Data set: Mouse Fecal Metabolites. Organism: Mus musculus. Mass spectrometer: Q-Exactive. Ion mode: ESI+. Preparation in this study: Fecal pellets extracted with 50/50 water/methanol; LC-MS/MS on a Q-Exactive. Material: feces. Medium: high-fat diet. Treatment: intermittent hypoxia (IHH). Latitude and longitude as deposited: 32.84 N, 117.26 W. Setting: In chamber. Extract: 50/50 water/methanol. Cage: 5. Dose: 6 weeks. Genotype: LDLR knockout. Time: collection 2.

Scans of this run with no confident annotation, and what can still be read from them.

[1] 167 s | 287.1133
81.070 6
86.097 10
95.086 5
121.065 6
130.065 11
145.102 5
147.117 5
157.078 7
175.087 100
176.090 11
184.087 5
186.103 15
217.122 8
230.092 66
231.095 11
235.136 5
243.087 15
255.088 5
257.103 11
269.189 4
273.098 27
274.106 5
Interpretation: Best ion formula, uncertain: C14H15N4O3+. (p = 0.88).
Peak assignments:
81.070 C6H9+
95.086 C7H11+
121.065 C8H9O+
130.065 C9H8N+
145.102 C11H13+
147.117 C11H15+
175.087 C10H11N2O+
184.087 C11H10N3+
186.103 C11H12N3+
230.092 C12H12N3O2+
243.087 C12H11N4O2+
255.088 C13H11N4O2+
257.103 C13H13N4O2+
273.098 C13H13N4O3+

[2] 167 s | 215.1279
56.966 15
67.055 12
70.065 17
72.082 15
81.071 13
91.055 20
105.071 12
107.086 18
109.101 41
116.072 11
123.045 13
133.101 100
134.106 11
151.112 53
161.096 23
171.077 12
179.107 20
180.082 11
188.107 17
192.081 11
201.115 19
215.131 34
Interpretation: Mass differences fit 2 H2O to 179.107, 3 H2O to 161.096, CH2O2 + H2O to 151.112. By mass alone: 109.101 C8H13+, 107.086 C8H11+, 81.071 C6H9+, 72.082 C4H10N+, 70.065 C4H8N+, 67.055 C5H7+. Possible markers: 70.065 (proline immonium).

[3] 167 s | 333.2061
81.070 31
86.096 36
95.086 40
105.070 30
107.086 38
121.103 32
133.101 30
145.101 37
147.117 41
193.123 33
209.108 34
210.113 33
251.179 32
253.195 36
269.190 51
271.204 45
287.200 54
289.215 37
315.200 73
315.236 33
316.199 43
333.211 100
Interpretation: Mass differences fit CO2 to 289.215, CH2O2 to 287.200, CH2O2 + H2O to 269.190. By mass alone: 147.117 C11H15+, 145.101 C11H13+, 133.101 C10H13+, 107.086 C8H11+, 105.070 C8H9+, 95.086 C7H11+, 86.096 C5H12N+, 81.070 C6H9+. Possible markers: 86.096 (leucine or isoleucine immonium).

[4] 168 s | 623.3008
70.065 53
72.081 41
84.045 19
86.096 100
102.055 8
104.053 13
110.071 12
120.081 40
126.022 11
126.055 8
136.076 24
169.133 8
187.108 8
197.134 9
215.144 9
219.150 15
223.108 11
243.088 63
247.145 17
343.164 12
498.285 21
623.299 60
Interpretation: By mass alone: 120.081 C8H10N+, 102.055 C4H8NO2+, 86.096 C5H12N+, 84.045 C4H6NO+, 72.081 C4H10N+, 70.065 C4H8N+. Possible markers: 120.081 (phenylalanine immonium), 86.096 (leucine or isoleucine immonium), 84.045 (glutamate or glutamine fragment).

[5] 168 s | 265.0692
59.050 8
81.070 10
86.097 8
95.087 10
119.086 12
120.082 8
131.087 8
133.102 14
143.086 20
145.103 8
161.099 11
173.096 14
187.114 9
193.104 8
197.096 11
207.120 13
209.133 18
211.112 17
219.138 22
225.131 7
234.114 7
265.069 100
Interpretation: Composition C12H10N4NaO2+; not identified further. This ion alone may not settle the call. Much of the strong signal is not assigned to this ion.

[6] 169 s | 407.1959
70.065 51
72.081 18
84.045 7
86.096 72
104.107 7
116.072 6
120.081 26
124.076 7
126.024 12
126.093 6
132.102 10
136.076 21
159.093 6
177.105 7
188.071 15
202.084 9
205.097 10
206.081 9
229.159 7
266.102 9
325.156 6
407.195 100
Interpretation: Best ion formula, uncertain: C22H28N2NaO4+. This ion alone may not settle the call. (p = 0.87).
Peak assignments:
70.065 C4H8N+
72.081 C4H10N+
84.045 C4H6NO+
86.096 C5H12N+
104.107 C5H14NO+
120.081 C8H10N+
124.076 C7H10NO+
132.102 C6H14NO2+
136.076 C8H10NO+
188.071 C11H10NO2+
202.084 C10H13NNaO2+
205.097 C11H13N2O2+
206.081 C11H12NO3+
229.159 C16H21O+
266.102 C14H15N2NaO2+•
407.195 C22H28N2NaO4+ (precursor)

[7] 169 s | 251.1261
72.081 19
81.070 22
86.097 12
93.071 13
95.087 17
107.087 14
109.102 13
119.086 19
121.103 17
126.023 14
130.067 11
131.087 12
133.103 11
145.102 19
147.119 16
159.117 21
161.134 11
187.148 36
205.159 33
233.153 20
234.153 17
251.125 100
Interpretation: By mass alone: 159.117 C12H15+, 119.086 C9H11+, 95.087 C7H11+, 93.071 C7H9+, 86.097 C5H12N+, 81.070 C6H9+, 72.081 C4H10N+. Possible markers: 86.097 (leucine or isoleucine immonium).

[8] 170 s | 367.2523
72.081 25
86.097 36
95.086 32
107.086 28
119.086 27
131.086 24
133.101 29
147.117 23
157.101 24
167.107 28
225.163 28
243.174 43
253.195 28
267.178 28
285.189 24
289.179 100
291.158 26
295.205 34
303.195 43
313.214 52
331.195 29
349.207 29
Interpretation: By mass alone: 157.101 C12H13+, 147.117 C11H15+, 133.101 C10H13+, 131.086 C10H11+, 119.086 C9H11+, 107.086 C8H11+, 95.086 C7H11+, 86.097 C5H12N+, 72.081 C4H10N+. Possible markers: 86.097 (leucine or isoleucine immonium).

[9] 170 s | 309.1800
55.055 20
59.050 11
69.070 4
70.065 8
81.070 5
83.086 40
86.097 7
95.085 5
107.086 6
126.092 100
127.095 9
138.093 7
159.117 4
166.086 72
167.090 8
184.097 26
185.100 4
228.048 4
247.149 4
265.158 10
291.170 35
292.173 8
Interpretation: Best ion formula, uncertain: C19H26NaO2+. This ion alone may not settle the call. Much of the strong signal is not assigned to this ion.

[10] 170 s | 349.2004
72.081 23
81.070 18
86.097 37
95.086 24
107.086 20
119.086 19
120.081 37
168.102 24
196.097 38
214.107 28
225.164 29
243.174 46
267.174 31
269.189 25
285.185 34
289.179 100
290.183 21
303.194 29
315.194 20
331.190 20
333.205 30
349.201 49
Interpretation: Mass differences fit H2O to 331.190, CH2O2 to 303.194, C2H4O2 to 289.179, CH2O2 + H2O to 285.185. By mass alone: 120.081 C8H10N+, 119.086 C9H11+, 107.086 C8H11+, 95.086 C7H11+, 86.097 C5H12N+, 81.070 C6H9+, 72.081 C4H10N+. Possible markers: 120.081 (phenylalanine immonium), 86.097 (leucine or isoleucine immonium).

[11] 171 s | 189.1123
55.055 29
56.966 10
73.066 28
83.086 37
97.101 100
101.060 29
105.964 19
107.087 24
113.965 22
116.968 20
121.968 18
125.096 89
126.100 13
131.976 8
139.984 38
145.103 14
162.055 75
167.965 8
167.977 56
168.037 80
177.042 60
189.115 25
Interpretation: Likely formula C9H16O4 ([M+H]+, ion C9H17O4+). Much of the strong signal is not assigned to this ion.

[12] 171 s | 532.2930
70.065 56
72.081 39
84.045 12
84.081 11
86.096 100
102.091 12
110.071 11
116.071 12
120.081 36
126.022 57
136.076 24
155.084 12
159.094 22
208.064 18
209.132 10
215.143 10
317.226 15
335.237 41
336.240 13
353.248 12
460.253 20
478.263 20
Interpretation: Likely formula C26H45NO8S ([M+H]+, ion C26H46NO8S+). This scan alone may not settle the call. (p = 0.88).
Candidates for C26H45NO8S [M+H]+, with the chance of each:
CC(CCC(=O)NCCS(=O)(=O)O)C1CCC2(O)C3C(O)CC4CC(O)CC(O)C4(C)C3CCC12C 0.04
CC(CCC(=O)NCCS(=O)(=O)O)C1CCC2C3C(O)C(O)C4CC(O)CCC4(C)C3CC(O)C12C (in silico) 0.03
CC(CCC(=O)NCCS(=O)(=O)O)C1C(O)CC2C3C(O)C(O)C4CC(O)CCC4(C)C3CCC21C (in silico) 0.03
other 0.90
Peak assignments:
70.065 C4H8N+
72.081 C4H10N+
84.045 C4H6NO+
84.081 C5H10N+
86.096 C5H12N+
102.091 C5H12NO+
116.071 C5H10NO2+
120.081 C8H10N+
126.022 C2H8NO3S+
136.076 C8H10NO+
208.064 C7H14NO4S+
209.132 C16H17+
215.143 C15H19O+
317.226 C24H29+
335.237 C24H31O+
353.248 C24H33O2+
460.253 C26H38NO4S+
478.263 C26H40NO5S+

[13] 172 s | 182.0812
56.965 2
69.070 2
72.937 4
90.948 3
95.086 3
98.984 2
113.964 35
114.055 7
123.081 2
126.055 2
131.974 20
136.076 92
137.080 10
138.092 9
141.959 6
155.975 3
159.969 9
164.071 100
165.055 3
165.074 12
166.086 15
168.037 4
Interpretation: Likely formula C9H11NO3 ([M+H]+, ion C9H12NO3+). (p = 0.89).
Peak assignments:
114.055 C5H8NO2+
136.076 C8H10NO+
138.092 C8H12NO+
164.071 C9H10NO2+

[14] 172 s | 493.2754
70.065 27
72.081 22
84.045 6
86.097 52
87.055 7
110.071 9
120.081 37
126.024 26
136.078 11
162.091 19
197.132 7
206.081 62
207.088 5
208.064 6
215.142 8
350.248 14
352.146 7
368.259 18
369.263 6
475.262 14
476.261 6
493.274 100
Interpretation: Tentative formulas, best first: C26H41N2O5S+, score 0.14. By mass alone: 120.081 C8H10N+, 87.055 C3H7N2O+, 86.097 C5H12N+, 84.045 C4H6NO+, 72.081 C4H10N+, 70.065 C4H8N+. Possible markers: 120.081 (phenylalanine immonium), 86.097 (leucine or isoleucine immonium), 70.065 (proline immonium).

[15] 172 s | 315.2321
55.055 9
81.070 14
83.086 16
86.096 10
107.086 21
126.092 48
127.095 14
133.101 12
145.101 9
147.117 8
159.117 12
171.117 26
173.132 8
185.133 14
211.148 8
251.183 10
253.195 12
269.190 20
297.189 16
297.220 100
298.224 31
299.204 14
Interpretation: Mass differences fit C2H6O to 269.190. By mass alone: 173.132 C13H17+, 171.117 C13H15+, 159.117 C12H15+, 147.117 C11H15+, 145.101 C11H13+, 133.101 C10H13+, 107.086 C8H11+, 86.096 C5H12N+, 83.086 C6H11+, 81.070 C6H9+, 55.055 C4H7+.
